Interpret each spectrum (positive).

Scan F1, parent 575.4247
**Big peaks [over 40%]** 575.426 [C33H60NaO6+ precursor]
**Mid-size peaks [10 to 40%]** 463.299 [C25H44NaO6+]
**Small peaks [up to 10%]** 464.307 573.450 555.218 351.176 [C17H28NaO6+] 573.366
What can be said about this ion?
Best ion formula, uncertain: C33H60NaO6+. A better scan would help confirm this. Elutes at 11.1 min.

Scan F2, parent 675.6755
**Big peaks [over 40%]** 338.339 [C22H44NO+]
**Mid-size peaks [10 to 40%]** 339.345 338.296 [C25H38+•] 321.310 163.147 [C12H19+]
**Small peaks [up to 10%]** 212.196 240.232 [C15H30NO+] 170.153 [C10H20NO+] 149.131 304.308 268.262 [C17H34NO+] 296.293 [C19H38NO+] 340.348 303.299 [C17H39N2O2+] 339.299 167.138 247.243 184.170 121.107 109.106 135.114 107.084 123.113 136.122 254.254
What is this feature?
Best ion formula, uncertain: C44H87N2O2+. Elutes at 9.4 min.

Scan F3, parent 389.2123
**Big peaks [over 40%]** 177.088 [C7H9N6+] 283.150 [C11H19N6O3+] 207.097
**Mid-size peaks [10 to 40%]** 301.161 [C11H21N6O4+]
**Small peaks [up to 10%]** 172.992 253.140 [C10H17N6O2+] 377.215 284.156 [C8H22N5O6+] 154.984 208.101 178.088 302.157 207.146 172.076 214.991 297.099 205.127 308.977 359.210 283.102
Annotation?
Likely formula C15H28N6O6 ([M+H]+, ion C15H29N6O6+). Elutes at 3.1 min.
Possible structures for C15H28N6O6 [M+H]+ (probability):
COCN(COC)c1nc(N(COC)COC)nc(N2COC(C)OC2)n1 0.10
COCN(COC)c1nc(N(COC)COC)nc(N(COC)C(C)=O)n1 (in silico) 0.03
something else 0.87

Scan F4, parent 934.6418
**Big peaks [over 40%]** 527.300 [C31H43O7+] 415.174 [C23H27O7+] 471.236 [C27H35O7+]
**Mid-size peaks [10 to 40%]** 416.180 934.639 [C56H88NO10+ precursor] 528.300 472.241 563.228 731.419 581.238 [C32H37O10+] 619.286 675.356 219.173 [C15H23O+] 749.424 [C44H61O10+] 805.480 750.425 564.229 163.110 [C11H15O+] 583.363 [C35H51O7+] 267.118 149.059 [C9H9O2+]
**Small peaks [up to 10%]** 548.265 [C32H38NO7+] 639.423 [C39H59O7+] 693.349 593.265 931.516 788.480 473.245
What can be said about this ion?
[M+NH4]+ of C56H84O10; a weak lead is CC(C)(C)c1cc(CCC(=O)OCC(CO)(COC(=O)CCc2cc(C(C)(C)C)c(O)c(C(C)(C)C)c2)COC(=O)CCc2cc(C(C)(C)C)c(O)c(C(C)(C)C)c2)cc(C(C)(C)C)c1O or something close to it. This ion alone may not settle the call. Elutes at 10.1 min.

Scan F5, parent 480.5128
**Big peaks [over 40%]** 480.513 [C32H66NO+ precursor]
**Mid-size peaks [10 to 40%]** 228.231 [C14H30NO+] 256.262 [C16H34NO+]
**Small peaks [up to 10%]** 138.054 284.353 162.111 284.286
Identity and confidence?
[M+H]+ of C32H65NO; a weak lead is N-hexadecylhexadecanamide, CCCCCCCCCCCCCCCCNC(=O)CCCCCCCCCCCCCCC or something close to it. A better scan would help confirm this. Elutes at 10.6 min.
Possible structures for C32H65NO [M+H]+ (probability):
N-hexadecylhexadecanamide, CCCCCCCCCCCCCCCCNC(=O)CCCCCCCCCCCCCCC 0.52
N-tetradecyloctadecanamide, CCCCCCCCCCCCCCCCCC(=O)NCCCCCCCCCCCCCC 0.09
something else 0.39

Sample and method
Source: Alcyonacea (coral)
MS platform: maXis 4G
Study design: Extracts of coral samples and some cyanobacterial collections were profiled by LC-MS/MS for a GNPS molecular networking survey.
Preparation in this study: Extracts analysed on a maXis 4G Q-TOF mass spectrometer.
Method: maXis 4G, LC-MS/MS
Material: coral extract
Project: SIO coral
